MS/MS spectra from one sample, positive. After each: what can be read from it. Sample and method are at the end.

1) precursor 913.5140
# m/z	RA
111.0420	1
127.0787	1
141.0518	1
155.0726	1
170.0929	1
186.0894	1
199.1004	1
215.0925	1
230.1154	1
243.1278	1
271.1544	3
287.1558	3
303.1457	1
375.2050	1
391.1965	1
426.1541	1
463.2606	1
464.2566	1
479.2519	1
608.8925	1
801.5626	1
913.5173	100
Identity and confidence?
Small ions: 170.0929 C7H12N3O2+. RT = 471 s

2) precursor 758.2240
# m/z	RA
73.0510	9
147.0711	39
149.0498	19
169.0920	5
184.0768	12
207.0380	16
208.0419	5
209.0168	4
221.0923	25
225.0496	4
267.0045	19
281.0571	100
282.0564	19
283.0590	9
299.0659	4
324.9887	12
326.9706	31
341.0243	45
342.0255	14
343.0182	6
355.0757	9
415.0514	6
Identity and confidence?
Reads as siloxane background ion. (p = 0.95). RT = 498 s

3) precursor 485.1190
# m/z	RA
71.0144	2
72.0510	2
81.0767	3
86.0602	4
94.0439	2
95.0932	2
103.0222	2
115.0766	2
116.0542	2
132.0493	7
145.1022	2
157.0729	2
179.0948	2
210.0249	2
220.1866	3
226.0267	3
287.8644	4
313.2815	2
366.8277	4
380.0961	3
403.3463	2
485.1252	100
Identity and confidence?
Small ions: 145.1022 C11H13+, 115.0766 C6H11O2+, 86.0602 C4H8NO+. RT = 524 s

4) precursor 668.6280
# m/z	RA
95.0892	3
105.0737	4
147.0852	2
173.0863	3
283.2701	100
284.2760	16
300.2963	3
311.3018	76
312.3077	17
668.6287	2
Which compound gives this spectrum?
Ion formula probably C41H82NO5+. This scan alone may not settle the call. Some main peaks are unassigned, so the spectrum may be mixed. RT = 585 s

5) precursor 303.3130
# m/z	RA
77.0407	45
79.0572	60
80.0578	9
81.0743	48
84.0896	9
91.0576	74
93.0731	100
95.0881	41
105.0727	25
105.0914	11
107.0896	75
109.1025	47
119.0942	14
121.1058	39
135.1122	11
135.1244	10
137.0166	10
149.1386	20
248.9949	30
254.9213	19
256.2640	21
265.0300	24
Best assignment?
Not annotated. RT = 781 s

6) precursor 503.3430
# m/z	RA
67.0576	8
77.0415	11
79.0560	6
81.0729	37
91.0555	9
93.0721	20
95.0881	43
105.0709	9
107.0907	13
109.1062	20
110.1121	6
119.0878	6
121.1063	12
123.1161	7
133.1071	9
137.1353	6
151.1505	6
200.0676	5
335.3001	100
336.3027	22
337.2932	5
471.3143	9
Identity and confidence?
Small ions: 105.0709 C8H9+, 91.0555 C7H7+. RT = 810 s

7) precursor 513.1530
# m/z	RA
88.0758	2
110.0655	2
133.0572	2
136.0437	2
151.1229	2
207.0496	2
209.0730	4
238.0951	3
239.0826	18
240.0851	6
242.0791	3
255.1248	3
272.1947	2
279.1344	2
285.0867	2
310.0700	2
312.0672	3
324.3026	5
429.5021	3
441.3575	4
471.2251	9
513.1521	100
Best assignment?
Losses from the precursor: C8H13NO5 to 310.0700. Small ions: 88.0758 C4H10NO+. RT = 811 s

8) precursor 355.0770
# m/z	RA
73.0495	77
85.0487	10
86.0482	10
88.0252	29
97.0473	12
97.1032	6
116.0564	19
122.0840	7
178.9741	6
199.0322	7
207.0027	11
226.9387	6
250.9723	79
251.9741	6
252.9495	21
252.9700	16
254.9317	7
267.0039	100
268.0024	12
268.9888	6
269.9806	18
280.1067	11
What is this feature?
Reads as inorganic or metal-containing ion. This scan alone may not settle the call. (p = 0.78). RT = 838 s

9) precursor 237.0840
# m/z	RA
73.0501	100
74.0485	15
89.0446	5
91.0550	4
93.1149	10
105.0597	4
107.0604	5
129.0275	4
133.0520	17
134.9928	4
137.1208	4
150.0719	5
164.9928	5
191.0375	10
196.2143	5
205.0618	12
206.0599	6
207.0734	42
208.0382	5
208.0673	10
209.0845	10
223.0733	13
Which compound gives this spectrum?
Losses from the precursor: CH2O to 207.0734. Small ions: 107.0604 C6H7N2+. RT = 876 s

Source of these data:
Species: Bacillus velezensis and Rhizoctonia solani
Mass spectrometer: Xevo G2 Q-Tof
Preparation in this study: Extracts from agar cultures analysed by LC-MS on a Xevo G2 Q-Tof, centroid data; three injections per sample.
Sample: setting: co-culture zone, pathogen side; treatment: co-culture with R. solani
Project: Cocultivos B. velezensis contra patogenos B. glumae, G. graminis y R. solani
